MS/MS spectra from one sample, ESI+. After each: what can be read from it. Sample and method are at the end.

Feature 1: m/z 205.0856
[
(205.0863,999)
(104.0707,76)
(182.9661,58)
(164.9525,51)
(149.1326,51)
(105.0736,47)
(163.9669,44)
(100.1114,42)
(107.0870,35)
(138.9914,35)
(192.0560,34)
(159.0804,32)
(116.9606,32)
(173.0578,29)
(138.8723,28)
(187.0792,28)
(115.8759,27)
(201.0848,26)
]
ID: Ion formula probably C12H13O3+. A better scan would help confirm this. Retention 760 s.

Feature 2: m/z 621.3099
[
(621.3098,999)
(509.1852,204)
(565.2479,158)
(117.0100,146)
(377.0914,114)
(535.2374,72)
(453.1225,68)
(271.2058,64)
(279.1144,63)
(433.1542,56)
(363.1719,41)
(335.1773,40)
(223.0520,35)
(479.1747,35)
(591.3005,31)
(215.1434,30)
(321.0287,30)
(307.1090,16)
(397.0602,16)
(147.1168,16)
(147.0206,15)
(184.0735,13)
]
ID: [M+H]+ of C33H50O7P2; best candidate, uncertain: CC(C)(C)c1ccc(OP2OCC3(CO2)COP(=O)(Oc2ccc(C(C)(C)C)cc2C(C)(C)C)OC3)c(C(C)(C)C)c1. Retention 767 s.
Assigned peaks: 147.0206 C5H8O3P+ | 147.1168 C11H15+ | 215.1434 C15H19O+ | 223.0520 C11H12O3P+ | 271.2058 C19H27O+ | 279.1144 C15H20O3P+ | 307.1090 C16H20O4P+ | 321.0287 C11H15O7P2+ | 335.1773 C19H28O3P+ | 363.1719 C20H28O4P+ | 377.0914 C15H23O7P2+ | 397.0602 C17H19O7P2+ | 433.1542 C19H31O7P2+ | 453.1225 C21H27O7P2+ | 479.1747 C24H33O6P2+ | 509.1852 C25H35O7P2+ | 535.2374 C28H41O6P2+ (loss of C5H10O) | 565.2479 C29H43O7P2+ (loss of C4H8) | 591.3005 C32H49O6P2+ (loss of CH2O) | 621.3098 C33H51O7P2+ precursor
Ranked candidates for C33H50O7P2 [M+H]+: CC(C)(C)c1ccc(OP2OCC3(CO2)COP(=O)(Oc2ccc(C(C)(C)C)cc2C(C)(C)C)OC3)c(C(C)(C)C)c1 0.55 | something else 0.45

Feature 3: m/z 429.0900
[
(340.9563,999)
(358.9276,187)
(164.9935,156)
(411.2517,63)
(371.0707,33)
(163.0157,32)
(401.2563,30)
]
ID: Likely inorganic or metal-containing ion. Retention 765 s.

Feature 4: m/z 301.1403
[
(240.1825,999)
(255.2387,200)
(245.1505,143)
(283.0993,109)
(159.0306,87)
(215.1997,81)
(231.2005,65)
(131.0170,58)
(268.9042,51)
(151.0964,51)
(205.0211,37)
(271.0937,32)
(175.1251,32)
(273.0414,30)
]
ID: Ion formula probably C16H22NaO4+. A better scan would help confirm this. Much of the strong signal is not assigned to this ion. Retention 773 s.

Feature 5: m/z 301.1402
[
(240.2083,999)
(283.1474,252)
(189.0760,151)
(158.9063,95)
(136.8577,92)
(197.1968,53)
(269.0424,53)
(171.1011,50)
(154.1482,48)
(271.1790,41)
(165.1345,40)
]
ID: Ion formula probably C16H22NaO4+. A better scan would help confirm this. Much of the strong signal is not assigned to this ion. Retention 760 s.

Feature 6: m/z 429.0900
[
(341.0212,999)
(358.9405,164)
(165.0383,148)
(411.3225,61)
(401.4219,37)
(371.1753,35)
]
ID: Likely siloxane background ion. Retention 757 s.

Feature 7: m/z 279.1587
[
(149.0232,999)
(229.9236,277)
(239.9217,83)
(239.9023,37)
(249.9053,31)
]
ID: Ion C16H23O4+, likely [M+H]+ of C16H22O4; structure open. Class: Benzene and substituted derivatives. A better scan would help confirm this. Retention 772 s.
Assigned peaks: 149.0232 C8H5O3+
Ranked candidates for C16H22O4 [M+H]+: Dibutyl phthalate, CCCCOC(=O)c1ccccc1C(=O)OCCCC 0.25 | Diisobutyl phthalate, CC(C)COC(=O)c1ccccc1C(=O)OCC(C)C 0.06 | Octyl hydrogen phthalate, CCCCCCCCOC(=O)c1ccccc1C(=O)O 0.06 | something else 0.63

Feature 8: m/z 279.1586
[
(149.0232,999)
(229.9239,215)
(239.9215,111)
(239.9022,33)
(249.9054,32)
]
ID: Ion C16H23O4+, likely [M+H]+ of C16H22O4; structure open. Class: Benzene and substituted derivatives. A better scan would help confirm this. Retention 759 s.
Assigned peaks: 149.0232 C8H5O3+
Ranked candidates for C16H22O4 [M+H]+: Octyl hydrogen phthalate, CCCCCCCCOC(=O)c1ccccc1C(=O)O 0.19 | Diisobutyl phthalate, CC(C)COC(=O)c1ccccc1C(=O)OCC(C)C 0.05 | Dibutyl phthalate, CCCCOC(=O)c1ccccc1C(=O)OCCCC 0.05 | something else 0.71

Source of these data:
Organism or sample type: Homo sapiens
Mass spectrometer: LTQ Velos ETD
Study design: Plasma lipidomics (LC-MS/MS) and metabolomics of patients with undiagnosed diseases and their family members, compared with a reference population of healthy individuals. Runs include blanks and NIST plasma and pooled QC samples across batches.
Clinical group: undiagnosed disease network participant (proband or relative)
Method: LC-MS/MS lipidomics, positive mode
Material: blood plasma
Study: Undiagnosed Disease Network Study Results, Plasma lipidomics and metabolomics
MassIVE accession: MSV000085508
